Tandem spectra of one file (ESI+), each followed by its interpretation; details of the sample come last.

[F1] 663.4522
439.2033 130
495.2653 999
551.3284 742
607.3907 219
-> Likely Tris(2,4-di-tert-butylphenyl)phosphate, CC(C)(C)c1ccc(OP(=O)(Oc2ccc(C(C)(C)C)cc2C(C)(C)C)Oc2ccc(C(C)(C)C)cc2C(C)(C)C)c(C(C)(C)C)c1 (C42H63O4P, [M+H]+). Likely class: Organic phosphoric acids and derivatives. tR 60.3 min.
Annotated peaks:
m/z 607.3907 C38H56O4P+
m/z 551.3284 C34H48O4P+
m/z 495.2653 C30H40O4P+
m/z 439.2033 C26H32O4P+
Candidates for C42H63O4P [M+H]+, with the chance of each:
Tris(2,4-di-tert-butylphenyl)phosphate, CC(C)(C)c1ccc(OP(=O)(Oc2ccc(C(C)(C)C)cc2C(C)(C)C)Oc2ccc(C(C)(C)C)cc2C(C)(C)C)c(C(C)(C)C)c1 0.80
tris(3,5-ditert-butylphenyl) phosphate, CC(C)(C)c1cc(OP(=O)(Oc2cc(C(C)(C)C)cc(C(C)(C)C)c2)Oc2cc(C(C)(C)C)cc(C(C)(C)C)c2)cc(C(C)(C)C)c1 0.04
not listed 0.16

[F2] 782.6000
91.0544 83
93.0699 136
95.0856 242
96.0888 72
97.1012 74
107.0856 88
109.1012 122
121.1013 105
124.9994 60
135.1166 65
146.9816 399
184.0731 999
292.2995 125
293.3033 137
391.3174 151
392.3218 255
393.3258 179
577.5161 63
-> By mass alone: 135.1166 C10H15+, 121.1013 C9H13+, 109.1012 C8H13+, 107.0856 C8H11+, 97.1012 C7H13+, 95.0856 C7H11+, 93.0699 C7H9+, 91.0544 C7H7+. tR 60.3 min.

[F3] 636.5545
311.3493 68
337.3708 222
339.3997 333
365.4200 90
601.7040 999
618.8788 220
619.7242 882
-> Likely inorganic or metal-containing ion. tR 60.4 min.

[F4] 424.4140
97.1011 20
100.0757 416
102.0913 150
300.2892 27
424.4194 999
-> Ranked ion formulas (unconfirmed): C27H54NO2+, score 0.84. If right, neutral C27H53NO2, [M+H]+. Under C27H54NO2+: fragments: 300.2892 C18H38NO2+, 102.0913 C5H12NO+, 100.0757 C5H10NO+, 97.1011 C7H13+. tR 60.4 min.

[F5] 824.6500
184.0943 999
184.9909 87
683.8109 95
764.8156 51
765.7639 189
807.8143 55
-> Tentative composition C48H91NO7P+. This scan alone may not settle the call. tR 60.4 min.

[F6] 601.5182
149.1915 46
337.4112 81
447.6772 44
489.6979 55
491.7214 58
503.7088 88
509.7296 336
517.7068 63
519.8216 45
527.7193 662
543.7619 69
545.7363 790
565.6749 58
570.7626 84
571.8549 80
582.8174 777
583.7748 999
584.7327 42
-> Tentative composition C39H69O4+. This scan alone may not settle the call. Much of the strong signal is not assigned to this ion. tR 60.5 min.

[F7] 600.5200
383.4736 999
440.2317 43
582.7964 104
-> The ion is C35H70NO6+. This scan alone may not settle the call. Much of the strong signal is not assigned to this ion. tR 60.5 min.

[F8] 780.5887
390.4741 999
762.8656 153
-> Tentative composition C45H83NO7P+. Much of the strong signal is not assigned to this ion. tR 60.6 min.

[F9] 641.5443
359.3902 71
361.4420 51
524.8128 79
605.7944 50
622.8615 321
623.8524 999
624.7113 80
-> Likely inorganic or metal-containing ion. tR 60.6 min.

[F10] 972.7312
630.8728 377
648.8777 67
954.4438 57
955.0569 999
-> The ion is C54H102NO13+. This scan alone may not settle the call. Much of the strong signal is not assigned to this ion. tR 60.6 min.

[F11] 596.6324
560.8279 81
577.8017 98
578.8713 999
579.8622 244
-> Tentative composition C39H82NO2+. tR 60.7 min.

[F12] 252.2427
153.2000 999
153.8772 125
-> The ion is C15H30N3+. This scan alone may not settle the call. Much of the strong signal is not assigned to this ion. tR 60.7 min.

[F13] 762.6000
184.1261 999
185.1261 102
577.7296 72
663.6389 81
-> Tentative composition C42H85NO8P+. tR 60.7 min.

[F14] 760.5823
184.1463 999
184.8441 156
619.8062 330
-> Tentative composition C42H83NO8P+. This scan alone may not settle the call. tR 60.8 min.

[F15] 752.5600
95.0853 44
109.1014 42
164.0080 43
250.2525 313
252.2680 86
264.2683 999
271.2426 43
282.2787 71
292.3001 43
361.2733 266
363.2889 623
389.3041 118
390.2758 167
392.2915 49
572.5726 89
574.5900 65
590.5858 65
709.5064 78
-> Tentative composition C43H79NO7P+. tR 60.8 min.
Annotated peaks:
m/z 590.5858 C39H76NO2+
m/z 574.5900 C39H76NO+
m/z 572.5726 C39H74NO+
m/z 390.2758 C20H41NO4P+
m/z 389.3041 C25H41O3+
m/z 363.2889 C23H39O3+
m/z 361.2733 C23H37O3+
m/z 292.3001 C20H38N+
m/z 282.2787 C18H36NO+
m/z 271.2426 C20H31+
m/z 264.2683 C18H34N+
m/z 252.2680 C17H34N+
m/z 250.2525 C17H32N+
m/z 109.1014 C8H13+
m/z 95.0853 C7H11+

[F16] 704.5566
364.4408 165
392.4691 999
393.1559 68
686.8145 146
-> The ion is C39H79NO7P+. This scan alone may not settle the call. tR 60.9 min.

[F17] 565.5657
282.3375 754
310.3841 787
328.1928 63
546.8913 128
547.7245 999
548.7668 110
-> The ion is C36H73N2O2+. This scan alone may not settle the call. Much of the strong signal is not assigned to this ion. tR 60.9 min.

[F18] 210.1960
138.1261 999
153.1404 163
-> The ion is C12H24N3+. This scan alone may not settle the call. Much of the strong signal is not assigned to this ion. tR 61.0 min.

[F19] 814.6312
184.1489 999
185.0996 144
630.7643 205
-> Tentative composition C46H89NO8P+. Much of the strong signal is not assigned to this ion. tR 61.1 min.

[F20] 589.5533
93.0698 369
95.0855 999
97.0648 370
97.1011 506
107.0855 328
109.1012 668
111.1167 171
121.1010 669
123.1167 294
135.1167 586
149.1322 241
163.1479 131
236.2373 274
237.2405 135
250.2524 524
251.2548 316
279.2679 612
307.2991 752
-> C39H73O3+; most likely C39H72O3 as [M+H]+. No structure assigned. tR 61.1 min.
Annotated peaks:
m/z 307.2991 C21H39O+
m/z 279.2679 C19H35O+
m/z 163.1479 C12H19+
m/z 149.1322 C11H17+
m/z 135.1167 C10H15+
m/z 123.1167 C9H15+
m/z 121.1010 C9H13+
m/z 111.1167 C8H15+
m/z 109.1012 C8H13+
m/z 107.0855 C8H11+
m/z 97.1011 C7H13+
m/z 97.0648 C6H9O+
m/z 95.0855 C7H11+
m/z 93.0698 C7H9+

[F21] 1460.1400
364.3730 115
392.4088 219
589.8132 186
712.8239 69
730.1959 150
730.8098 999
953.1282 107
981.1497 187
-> The ion is C82H161N2O14P2+. Another ion of the same compound would help confirm this. Much of the strong signal is not assigned to this ion. tR 61.1 min.

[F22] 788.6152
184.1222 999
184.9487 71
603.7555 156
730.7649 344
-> Tentative composition C44H87NO8P+. This scan alone may not settle the call. Much of the strong signal is not assigned to this ion. tR 61.2 min.

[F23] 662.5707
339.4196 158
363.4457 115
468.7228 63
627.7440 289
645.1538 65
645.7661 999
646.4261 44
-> The ion is C41H76NO5+. This scan alone may not settle the call. Much of the strong signal is not assigned to this ion. tR 61.3 min.

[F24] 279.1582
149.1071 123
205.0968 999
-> The ion is C16H23O4+. This scan alone may not settle the call. Much of the strong signal is not assigned to this ion. tR 61.3 min.

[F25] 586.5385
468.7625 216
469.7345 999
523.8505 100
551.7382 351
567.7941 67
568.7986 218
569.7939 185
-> Tentative composition C35H72NO5+. This scan alone may not settle the call. Much of the strong signal is not assigned to this ion. tR 61.5 min.

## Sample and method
Organism or sample type: Homo sapiens
Mass spectrometer: LTQ Orbitrap Velos
Run details: material: primary human airway epithelial cells; method: lipidomics LC-MS/MS positive mode, HSS T3 column, LTQ Orbitrap Velos; treatment: mock infection; time: 48 h
Study: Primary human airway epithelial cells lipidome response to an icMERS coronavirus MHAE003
